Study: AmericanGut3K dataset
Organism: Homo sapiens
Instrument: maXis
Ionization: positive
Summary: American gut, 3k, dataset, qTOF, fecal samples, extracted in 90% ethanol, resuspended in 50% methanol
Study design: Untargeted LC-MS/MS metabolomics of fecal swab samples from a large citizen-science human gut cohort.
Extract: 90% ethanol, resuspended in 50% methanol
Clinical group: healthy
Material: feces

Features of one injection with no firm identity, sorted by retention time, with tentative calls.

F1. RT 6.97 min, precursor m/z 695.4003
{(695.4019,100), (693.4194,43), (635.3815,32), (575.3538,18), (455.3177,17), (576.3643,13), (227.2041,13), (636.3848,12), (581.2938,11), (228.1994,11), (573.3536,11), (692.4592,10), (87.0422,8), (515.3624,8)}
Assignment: By mass alone: 87.0422 C4H7O2+.

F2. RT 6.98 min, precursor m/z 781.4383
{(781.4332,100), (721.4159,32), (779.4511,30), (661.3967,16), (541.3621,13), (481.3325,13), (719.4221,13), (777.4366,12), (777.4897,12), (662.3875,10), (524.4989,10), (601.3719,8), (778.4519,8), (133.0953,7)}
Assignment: Neutral losses: C6H12O6 to 601.3719. By mass alone: 133.0953 C5H13N2O2+.

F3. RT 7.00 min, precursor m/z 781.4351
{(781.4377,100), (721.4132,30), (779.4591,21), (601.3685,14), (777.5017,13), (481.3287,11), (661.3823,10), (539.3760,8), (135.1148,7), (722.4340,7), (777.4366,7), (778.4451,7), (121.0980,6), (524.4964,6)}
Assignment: Neutral losses: C6H12O6 to 601.3685. By mass alone: 135.1148 C10H15+.

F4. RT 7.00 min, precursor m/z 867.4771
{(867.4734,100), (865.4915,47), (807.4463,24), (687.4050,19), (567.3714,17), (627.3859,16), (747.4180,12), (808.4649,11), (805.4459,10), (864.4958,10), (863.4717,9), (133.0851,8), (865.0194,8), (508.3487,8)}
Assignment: Neutral losses: C2H4O2 to 807.4463, C6H12O6 to 687.4050. By mass alone: 133.0851 C6H13O3+.

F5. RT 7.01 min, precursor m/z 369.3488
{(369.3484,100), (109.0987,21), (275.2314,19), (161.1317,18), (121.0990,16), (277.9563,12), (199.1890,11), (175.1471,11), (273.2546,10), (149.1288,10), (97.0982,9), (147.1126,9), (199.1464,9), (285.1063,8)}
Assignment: Best ion formula, uncertain: C27H45+. A better scan would help confirm this.

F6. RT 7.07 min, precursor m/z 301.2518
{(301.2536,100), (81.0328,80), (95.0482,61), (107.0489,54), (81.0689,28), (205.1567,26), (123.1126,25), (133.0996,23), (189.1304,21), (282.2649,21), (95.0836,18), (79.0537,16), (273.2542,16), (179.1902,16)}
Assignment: Neutral losses: CO to 273.2542. Tentative formulas, best first: C21H33O+, score 0.65. Assuming C21H33O+: fragments: 273.2542 C20H33+, 205.1567 C14H21O+, 133.0996 C10H13+, 107.0489 C7H7O+, 95.0836 C7H11+, 95.0482 C6H7O+, 81.0689 C6H9+, 81.0328 C5H5O+, 79.0537 C6H7+.

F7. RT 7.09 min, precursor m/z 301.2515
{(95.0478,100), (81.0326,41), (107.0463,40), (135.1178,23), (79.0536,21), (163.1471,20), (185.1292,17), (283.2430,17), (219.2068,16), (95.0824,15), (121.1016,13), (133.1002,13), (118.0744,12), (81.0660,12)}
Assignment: Best ion formula, uncertain: C21H33O+.

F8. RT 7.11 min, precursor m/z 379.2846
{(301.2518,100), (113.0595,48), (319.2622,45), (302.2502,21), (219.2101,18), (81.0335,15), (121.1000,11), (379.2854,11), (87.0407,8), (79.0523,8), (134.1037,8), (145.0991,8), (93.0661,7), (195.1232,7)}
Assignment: Composition C23H39O4+; not identified further. A better scan would help confirm this.

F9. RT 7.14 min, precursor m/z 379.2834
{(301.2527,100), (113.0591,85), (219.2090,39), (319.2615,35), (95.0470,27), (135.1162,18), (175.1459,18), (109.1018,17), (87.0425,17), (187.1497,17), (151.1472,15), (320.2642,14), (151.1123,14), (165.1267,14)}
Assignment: Likely formula C23H38O4 ([M+H]+, ion C23H39O4+). Confidence 0.81.
Ranked candidates for C23H38O4 [M+H]+: Persenone A, CCCCCC=CCC=CCCCCCC=CC(=O)CC(O)COC(C)=O, p=0.51 | other, p=0.49
Peak formulas, by exact mass: 319.2615: C21H35O2+ (loss of C2H4O2) | 219.2090: C16H27+ | 175.1459: C13H19+ | 165.1267: C11H17O+ | 151.1472: C11H19+ | 135.1162: C10H15+ | 113.0591: C6H9O2+ | 87.0425: C4H7O2+

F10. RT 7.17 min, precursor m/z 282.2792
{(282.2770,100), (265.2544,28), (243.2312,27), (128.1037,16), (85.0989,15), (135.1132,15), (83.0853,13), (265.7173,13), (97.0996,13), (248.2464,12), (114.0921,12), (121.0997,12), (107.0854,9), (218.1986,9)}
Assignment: Composition C18H36NO+; not identified further.

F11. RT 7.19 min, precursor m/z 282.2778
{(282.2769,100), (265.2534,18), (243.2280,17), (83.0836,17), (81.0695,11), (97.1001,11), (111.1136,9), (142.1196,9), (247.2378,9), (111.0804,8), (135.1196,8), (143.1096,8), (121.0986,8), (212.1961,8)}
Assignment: Composition C18H36NO+; not identified further. A better scan would help confirm this.

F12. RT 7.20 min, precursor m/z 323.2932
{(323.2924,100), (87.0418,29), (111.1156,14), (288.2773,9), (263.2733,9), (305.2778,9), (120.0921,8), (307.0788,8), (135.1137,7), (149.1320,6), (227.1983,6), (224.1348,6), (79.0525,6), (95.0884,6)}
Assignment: Best ion formula, uncertain: C21H39O2+. A better scan would help confirm this.

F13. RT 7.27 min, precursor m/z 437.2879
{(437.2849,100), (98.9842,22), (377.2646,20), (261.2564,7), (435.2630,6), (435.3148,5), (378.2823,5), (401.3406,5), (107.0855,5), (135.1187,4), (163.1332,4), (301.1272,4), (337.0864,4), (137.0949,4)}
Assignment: Best ion formula, uncertain: C23H42NaO6+. A better scan would help confirm this.

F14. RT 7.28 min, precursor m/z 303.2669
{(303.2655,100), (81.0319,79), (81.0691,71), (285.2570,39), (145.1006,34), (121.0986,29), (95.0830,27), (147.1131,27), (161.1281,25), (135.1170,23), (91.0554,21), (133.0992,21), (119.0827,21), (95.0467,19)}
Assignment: Composition C21H35O+; not identified further. A better scan would help confirm this.

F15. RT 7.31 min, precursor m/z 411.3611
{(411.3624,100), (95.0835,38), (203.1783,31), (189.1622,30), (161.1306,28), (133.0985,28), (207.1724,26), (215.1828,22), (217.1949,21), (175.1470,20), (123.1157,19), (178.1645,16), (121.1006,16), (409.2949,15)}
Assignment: By mass alone: 161.1306 C12H17+, 123.1157 C9H15+, 121.1006 C9H13+.
